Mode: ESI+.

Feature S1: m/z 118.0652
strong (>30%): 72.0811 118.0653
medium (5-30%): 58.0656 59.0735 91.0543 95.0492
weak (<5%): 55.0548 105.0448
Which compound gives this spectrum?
Ion formula C8H8N+; adduct and structure open. Eluted at 255 s.

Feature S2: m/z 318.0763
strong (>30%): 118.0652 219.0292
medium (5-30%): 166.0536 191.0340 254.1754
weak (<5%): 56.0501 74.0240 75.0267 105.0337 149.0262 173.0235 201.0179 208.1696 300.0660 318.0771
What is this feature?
Ranked ion formulas (unconfirmed): C11H16N3O6S+ (score 0.51, explains 91%). If right, neutral C11H15N3O6S, [M+H]+. Assuming C11H16N3O6S+: fragment formulas: 300.0660 C11H14N3O5S+, 191.0340 C10H7O4+, 166.0536 C5H12NO3S+, 118.0652 C8H8N+. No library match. Eluted at 256 s.

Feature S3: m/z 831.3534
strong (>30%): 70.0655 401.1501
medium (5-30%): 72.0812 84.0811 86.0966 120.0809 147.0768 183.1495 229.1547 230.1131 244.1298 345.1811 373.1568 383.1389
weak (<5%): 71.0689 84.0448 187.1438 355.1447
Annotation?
Small ions: 147.0768 C5H11N2O3+, 120.0809 C8H10N+, 86.0966 C5H12N+, 84.0811 C5H10N+, 72.0812 C4H10N+, 70.0655 C4H8N+. Formula: undetermined. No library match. Eluted at 259 s.

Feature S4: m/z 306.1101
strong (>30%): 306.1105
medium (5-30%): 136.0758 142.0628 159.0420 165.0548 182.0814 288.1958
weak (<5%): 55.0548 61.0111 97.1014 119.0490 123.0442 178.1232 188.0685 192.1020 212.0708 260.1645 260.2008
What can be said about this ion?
[M+Na]+ of C17H17NO3, probably O=C(Cc1ccccc1)NC(Cc1ccccc1)C(=O)O. Class: Carboxylic acids and derivatives. Another ion of the same compound would help confirm this. Eluted at 259 s.
Fragment ions: m/z 55.0548 C4H7+; m/z 97.1014 C7H13+; m/z 119.0490 C8H7O+ from *C(=O)Cc1ccccc1; m/z 123.0442 C7H7O2+; m/z 136.0758 C8H10NO+ from *NC(=O)Cc1ccccc1; m/z 142.0628 C8H9NNa+; m/z 159.0420 C8H8NaO2+; m/z 165.0548 C9H9O3+; m/z 182.0814 C9H12NO3+; m/z 188.0685 C9H11NNaO2+; m/z 192.1020 C11H14NO2+; m/z 212.0708 C13H10NO2+ (loss of C4H7NaO); m/z 306.1105 C17H17NNaO3+ (precursor)

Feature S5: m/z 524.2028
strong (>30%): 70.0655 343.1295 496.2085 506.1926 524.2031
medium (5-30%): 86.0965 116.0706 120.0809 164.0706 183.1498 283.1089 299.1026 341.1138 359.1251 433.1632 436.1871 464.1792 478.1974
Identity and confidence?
Ion C27H30N3O8+, likely [M+H]+ of C27H29N3O8; structure open. Eluted at 260 s.
Fragment ions: m/z 70.0655 C4H8N+; m/z 86.0965 C5H12N+; m/z 116.0706 C5H10NO2+; m/z 120.0809 C8H10N+; m/z 164.0706 C9H10NO2+; m/z 183.1498 C10H19N2O+; m/z 283.1089 C16H15N2O3+; m/z 299.1026 C16H15N2O4+; m/z 341.1138 C18H17N2O5+; m/z 343.1295 C18H19N2O5+; m/z 359.1251 C18H19N2O6+; m/z 436.1871 C24H26N3O5+ (loss of C3H4O3); m/z 478.1974 C26H28N3O6+ (loss of CH2O2); m/z 496.2085 C26H30N3O7+ (loss of CO); m/z 506.1926 C27H28N3O7+ (loss of H2O); m/z 524.2031 C27H30N3O8+ (precursor)

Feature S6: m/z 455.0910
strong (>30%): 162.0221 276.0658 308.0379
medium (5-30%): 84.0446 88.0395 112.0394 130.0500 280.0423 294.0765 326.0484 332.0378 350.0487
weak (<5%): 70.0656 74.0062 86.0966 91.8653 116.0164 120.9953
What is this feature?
Mass differences fit C5H7NO3 to 326.0484. Ranked ion formulas (unconfirmed): C22H19N2O7S+ (score 0.66, explains 98%). If right, neutral C22H18N2O7S, [M+H]+. Assuming C22H19N2O7S+: fragment formulas: 350.0487 C19H12NO4S+, 332.0378 C19H10NO3S+, 326.0484 C17H12NO4S+, 308.0379 C17H10NO3S+, 294.0765 C17H12NO4+, 280.0423 C16H10NO2S+, 276.0658 C17H10NO3+, 162.0221 C5H8NO3S+, 130.0500 C5H8NO3+, 120.9953 C3H5O3S+, 116.0164 C4H6NOS+, 112.0394 C5H6NO2+, 88.0395 C3H6NO2+, 84.0446 C4H6NO+. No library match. Eluted at 263 s.

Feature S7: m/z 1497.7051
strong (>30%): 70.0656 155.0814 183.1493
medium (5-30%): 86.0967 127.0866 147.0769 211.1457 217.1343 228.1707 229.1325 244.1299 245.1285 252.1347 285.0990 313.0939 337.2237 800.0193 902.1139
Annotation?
Small ions: 155.0814 C7H11N2O2+, 147.0769 C5H11N2O3+, 127.0866 C6H11N2O+, 86.0967 C5H12N+, 70.0656 C4H8N+. Formula: undetermined. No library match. Eluted at 264 s.

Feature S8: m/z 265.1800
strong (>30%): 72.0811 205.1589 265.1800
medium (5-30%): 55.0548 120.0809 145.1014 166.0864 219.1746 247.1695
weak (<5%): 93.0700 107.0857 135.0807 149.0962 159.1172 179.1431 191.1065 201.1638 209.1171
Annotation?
Mass differences fit H2O to 247.1695, C2H4O2 to 205.1589. Small ions: 145.1014 C11H13+, 72.0811 C4H10N+, 55.0548 C4H7+. Formula: undetermined. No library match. Eluted at 266 s.

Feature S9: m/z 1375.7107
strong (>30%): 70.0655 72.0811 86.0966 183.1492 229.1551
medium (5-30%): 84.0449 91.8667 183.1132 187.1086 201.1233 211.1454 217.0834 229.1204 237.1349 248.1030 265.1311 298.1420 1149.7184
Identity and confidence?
Small ions: 86.0966 C5H12N+, 84.0449 C4H6NO+, 72.0811 C4H10N+, 70.0655 C4H8N+. Formula: undetermined. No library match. Eluted at 266 s.

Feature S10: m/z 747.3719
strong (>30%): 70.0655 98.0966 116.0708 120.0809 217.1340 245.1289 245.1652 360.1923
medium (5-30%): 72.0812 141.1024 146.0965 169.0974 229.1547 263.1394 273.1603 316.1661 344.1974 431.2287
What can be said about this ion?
Tentative composition C39H51N6O9+. Eluted at 269 s.
Fragment ions: m/z 70.0655 C4H8N+; m/z 72.0812 C4H10N+; m/z 98.0966 C6H12N+; m/z 116.0708 C5H10NO2+; m/z 120.0809 C8H10N+; m/z 141.1024 C7H13N2O+; m/z 146.0965 C10H12N+; m/z 169.0974 C8H13N2O2+; m/z 217.1340 C13H17N2O+; m/z 229.1547 C11H21N2O3+; m/z 245.1289 C14H17N2O2+; m/z 245.1652 C15H21N2O+; m/z 263.1394 C14H19N2O3+; m/z 273.1603 C16H21N2O2+; m/z 316.1661 C17H22N3O3+; m/z 344.1974 C19H26N3O3+; m/z 360.1923 C19H26N3O4+

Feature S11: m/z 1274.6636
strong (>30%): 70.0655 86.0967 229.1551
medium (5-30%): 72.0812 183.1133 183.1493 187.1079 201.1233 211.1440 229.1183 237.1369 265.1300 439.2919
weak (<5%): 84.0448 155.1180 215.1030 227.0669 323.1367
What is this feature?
Small ions: 86.0967 C5H12N+, 72.0812 C4H10N+, 70.0655 C4H8N+. Formula: undetermined. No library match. Eluted at 269 s.

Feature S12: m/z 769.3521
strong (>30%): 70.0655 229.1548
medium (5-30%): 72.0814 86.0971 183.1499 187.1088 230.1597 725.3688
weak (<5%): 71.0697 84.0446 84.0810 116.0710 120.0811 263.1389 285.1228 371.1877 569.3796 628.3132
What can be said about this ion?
Tentative composition C39H50N6NaO9+. Another ion of the same compound would help confirm this. Eluted at 270 s.
Fragment ions: m/z 70.0655 C4H8N+; m/z 72.0814 C4H10N+; m/z 84.0446 C4H6NO+; m/z 84.0810 C5H10N+; m/z 86.0971 C5H12N+; m/z 116.0710 C5H10NO2+; m/z 183.1499 C10H19N2O+; m/z 229.1548 C11H21N2O3+; m/z 263.1389 C14H19N2O3+

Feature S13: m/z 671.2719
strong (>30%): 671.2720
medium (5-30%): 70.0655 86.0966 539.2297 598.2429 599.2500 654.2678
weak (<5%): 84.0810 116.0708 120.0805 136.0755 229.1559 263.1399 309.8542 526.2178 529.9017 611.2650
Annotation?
Mass differences fit C5H8O4 to 539.2297. Small ions: 136.0755 C8H10NO+, 120.0805 C8H10N+, 116.0708 C5H10NO2+, 86.0966 C5H12N+, 84.0810 C5H10N+, 70.0655 C4H8N+. Ranked ion formulas (unconfirmed): C36H39N4O9+ (score 0.15, explains 88%). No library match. Eluted at 270 s.

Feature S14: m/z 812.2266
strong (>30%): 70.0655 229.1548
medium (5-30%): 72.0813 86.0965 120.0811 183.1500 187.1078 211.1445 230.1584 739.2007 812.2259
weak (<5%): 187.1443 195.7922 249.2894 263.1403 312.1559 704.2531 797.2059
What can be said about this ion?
Small ions: 120.0811 C8H10N+, 86.0965 C5H12N+, 72.0813 C4H10N+, 70.0655 C4H8N+. Formula: undetermined. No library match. Eluted at 273 s.

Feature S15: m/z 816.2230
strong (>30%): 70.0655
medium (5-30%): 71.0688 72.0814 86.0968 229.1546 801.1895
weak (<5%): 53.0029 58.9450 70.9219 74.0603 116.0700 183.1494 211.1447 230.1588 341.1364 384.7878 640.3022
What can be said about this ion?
Small ions: 86.0968 C5H12N+, 72.0814 C4H10N+, 70.0655 C4H8N+. Formula: undetermined. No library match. Eluted at 278 s.

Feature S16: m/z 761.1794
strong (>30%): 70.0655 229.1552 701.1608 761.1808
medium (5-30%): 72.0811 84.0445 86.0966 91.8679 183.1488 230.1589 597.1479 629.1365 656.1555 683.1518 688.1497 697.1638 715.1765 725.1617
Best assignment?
Mass differences fit CH2O2 + H2O to 697.1638, C5H8O4 to 629.1365. Small ions: 86.0966 C5H12N+, 84.0445 C4H6NO+, 72.0811 C4H10N+, 70.0655 C4H8N+. Formula: undetermined. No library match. Eluted at 279 s.

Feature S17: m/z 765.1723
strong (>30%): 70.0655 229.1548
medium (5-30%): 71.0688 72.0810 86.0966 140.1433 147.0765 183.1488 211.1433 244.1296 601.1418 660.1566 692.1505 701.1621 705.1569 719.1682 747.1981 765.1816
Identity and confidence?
Mass differences fit CH2O2 to 719.1682. Small ions: 147.0765 C5H11N2O3+, 140.1433 C9H18N+, 86.0966 C5H12N+, 72.0810 C4H10N+, 70.0655 C4H8N+. Formula: undetermined. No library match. Eluted at 279 s.

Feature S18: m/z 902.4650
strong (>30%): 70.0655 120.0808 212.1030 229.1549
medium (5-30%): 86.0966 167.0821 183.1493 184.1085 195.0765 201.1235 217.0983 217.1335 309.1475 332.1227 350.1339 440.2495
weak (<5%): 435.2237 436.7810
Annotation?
[M+H]+ of C42H63N9O13; a weak lead is CCC(C)C(NC(=O)C1CCCN1C(=O)C(CC(N)=O)NC(=O)C1CCCN1C(=O)C(NC(=O)C(CC(=O)O)NC(=O)C(CO)NC(=O)C(N)Cc1ccccc1)C(C)CC)C(=O)O or something close to it. Class: Peptidomimetics. Eluted at 280 s.
Fragment ions: m/z 70.0655 C4H8N+; m/z 86.0966 C5H12N+; m/z 120.0808 C8H10N+; m/z 167.0821 C8H11N2O2+; m/z 183.1493 C10H19N2O+; m/z 184.1085 C8H14N3O2+; m/z 195.0765 C9H11N2O3+; m/z 201.1235 C9H17N2O3+; m/z 212.1030 C9H14N3O3+; m/z 217.0983 C12H13N2O2+; m/z 217.1335 C13H17N2O+; m/z 229.1549 C11H21N2O3+; m/z 332.1227 C12H14N9O3+
Possible structures for C42H63N9O13 [M+H]+ (probability): CCC(C)C(NC(=O)C1CCCN1C(=O)C(CC(N)=O)NC(=O)C1CCCN1C(=O)C(NC(=O)C(CC(=O)O)NC(=O)C(CO)NC(=O)C(N)Cc1ccccc1)C(C)CC)C(=O)O, p=0.28; CCC(C)C(NC(=O)C(CC(=O)O)NC(=O)C(CO)NC(=O)C(N)Cc1ccccc1)C(=O)N1CCCC1C(=O)NC(CC(N)=O)C(=O)N1CCCC1C(=O)NC(CC(C)C)C(=O)O (in silico), p=0.03; none of these, p=0.69

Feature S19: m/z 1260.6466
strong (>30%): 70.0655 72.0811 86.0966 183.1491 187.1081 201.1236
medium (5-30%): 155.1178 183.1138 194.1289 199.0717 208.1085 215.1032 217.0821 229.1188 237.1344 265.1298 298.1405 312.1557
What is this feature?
Small ions: 155.1178 C8H15N2O+, 86.0966 C5H12N+, 72.0811 C4H10N+, 70.0655 C4H8N+. Formula: undetermined. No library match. Eluted at 284 s.

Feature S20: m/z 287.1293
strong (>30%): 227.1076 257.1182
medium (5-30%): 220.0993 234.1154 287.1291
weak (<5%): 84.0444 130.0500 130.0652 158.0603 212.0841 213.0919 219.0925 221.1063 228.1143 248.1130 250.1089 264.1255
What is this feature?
Mass differences fit CH2O to 257.1182, C2H4O2 to 227.1076. Formula: undetermined. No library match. Eluted at 290 s.

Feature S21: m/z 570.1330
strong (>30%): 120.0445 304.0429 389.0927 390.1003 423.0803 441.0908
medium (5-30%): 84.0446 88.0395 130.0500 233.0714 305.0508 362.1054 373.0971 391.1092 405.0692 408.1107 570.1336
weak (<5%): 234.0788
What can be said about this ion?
Mass differences fit C5H7NO3 to 441.0908. Small ions: 130.0500 C5H8NO3+, 88.0395 C3H6NO2+, 84.0446 C4H6NO+. Ranked ion formulas (unconfirmed): C19H29N3O15P+ (score 0.12, explains 100%). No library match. Eluted at 293 s.

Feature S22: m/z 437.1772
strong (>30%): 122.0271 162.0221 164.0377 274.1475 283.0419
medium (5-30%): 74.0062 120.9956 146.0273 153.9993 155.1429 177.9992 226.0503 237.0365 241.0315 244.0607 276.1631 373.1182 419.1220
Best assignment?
Ion C18H33N2O6S2+, likely [M+H]+ of C18H32N2O6S2; structure open. Class: Carboxylic acids and derivatives. Eluted at 297 s.
Fragment ions: m/z 74.0062 C2H4NS+; m/z 120.9956 C3H5O3S+; m/z 122.0271 C3H8NO2S+; m/z 146.0273 C5H8NO2S+; m/z 153.9993 C3H8NO2S2+; m/z 155.1429 C10H19O+; m/z 162.0221 C5H8NO3S+; m/z 164.0377 C5H10NO3S+; m/z 177.9992 C5H8NO2S2+; m/z 226.0503 C13H8NO3+; m/z 241.0315 C6H13N2O4S2+; m/z 274.1475 C13H24NO3S+; m/z 276.1631 C13H26NO3S+; m/z 283.0419 C8H15N2O5S2+
Possible structures for C18H32N2O6S2 [M+H]+ (probability): CCCCCCCCCC(=O)NC(CSSCC(NC(C)=O)C(=O)O)C(=O)O (in silico), p=0.23; none of these, p=0.77

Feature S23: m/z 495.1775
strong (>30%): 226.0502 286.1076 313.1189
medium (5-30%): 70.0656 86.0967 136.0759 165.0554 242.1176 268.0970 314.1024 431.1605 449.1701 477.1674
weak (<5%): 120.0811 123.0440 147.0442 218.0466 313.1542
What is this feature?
Mass differences fit H2O to 477.1674. Ranked ion formulas (unconfirmed): C26H27N2O8+ (score 0.62, explains 95%). Assuming C26H27N2O8+: main product ions: 477.1674 C26H25N2O7+, 449.1701 C25H25N2O6+, 431.1605 C25H23N2O5+, 314.1024 C17H16NO5+, 313.1189 C17H17N2O4+, 286.1076 C16H16NO4+, 268.0970 C16H14NO3+, 242.1176 C15H16NO2+, 226.0502 C13H8NO3+, 165.0554 C9H9O3+, 147.0442 C9H7O2+, 136.0759 C8H10NO+, 123.0440 C7H7O2+, 86.0967 C5H12N+, 70.0656 C4H8N+. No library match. Eluted at 298 s.

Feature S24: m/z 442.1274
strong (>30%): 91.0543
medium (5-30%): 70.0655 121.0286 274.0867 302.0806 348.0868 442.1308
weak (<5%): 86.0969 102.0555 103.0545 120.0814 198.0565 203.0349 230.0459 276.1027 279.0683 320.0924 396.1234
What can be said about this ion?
Ranked ion formulas (unconfirmed): C18H24N3O8S+ (score 0.57, explains 95%); C26H20NO6+ (score 0.14, explains 90%). If right, neutral C18H23N3O8S, [M+H]+. Assuming C18H24N3O8S+: fragment formulas: 348.0868 C12H18N3O7S+, 302.0806 C11H16N3O5S+, 279.0683 C14H15O4S+, 274.0867 C10H16N3O4S+, 121.0286 C7H5O2+, 91.0543 C7H7+, 70.0655 C4H8N+. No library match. Eluted at 298 s.

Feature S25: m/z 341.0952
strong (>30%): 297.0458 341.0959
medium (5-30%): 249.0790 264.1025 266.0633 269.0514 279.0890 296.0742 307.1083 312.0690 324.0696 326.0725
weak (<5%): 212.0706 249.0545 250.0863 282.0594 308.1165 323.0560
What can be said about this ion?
Ion C18H17N2O3S+, likely [M+H]+ of C18H16N2O3S; structure open. Eluted at 300 s.
Fragment ions: m/z 212.0706 C13H10NO2+; m/z 249.0545 C16H9O3+ (loss of C2H8N2S); m/z 249.0790 C16H11NO2+•; m/z 250.0863 C16H12NO2+ (loss of C2H5NOS); m/z 264.1025 C17H14NO2+ (loss of CH3NOS); m/z 266.0633 C16H12NOS+ (loss of C2H5NO2); m/z 269.0514 C15H11NO2S+•; m/z 279.0890 C17H13NO3+•; m/z 282.0594 C16H12NO2S+ (loss of C2H5NO); m/z 296.0742 C17H14NO2S+ (loss of CH3NO); m/z 297.0458 C16H11NO3S+•; m/z 307.1083 C18H15N2O3+ (loss of H2S); m/z 312.0690 C17H14NO3S+ (loss of CH3N); m/z 324.0696 C18H14NO3S+ (loss of NH3); m/z 326.0725 C17H14N2O3S+•; m/z 341.0959 C18H17N2O3S+ (precursor)

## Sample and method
Organism listed for the study: Bacteria
Instrument: Q Exactive
Study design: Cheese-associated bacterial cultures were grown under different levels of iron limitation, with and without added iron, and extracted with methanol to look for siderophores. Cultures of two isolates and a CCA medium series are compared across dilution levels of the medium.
Strain: JB182
Project: Cheese culture extracts 20190516
Keywords: cheese, bacteria, siderophore
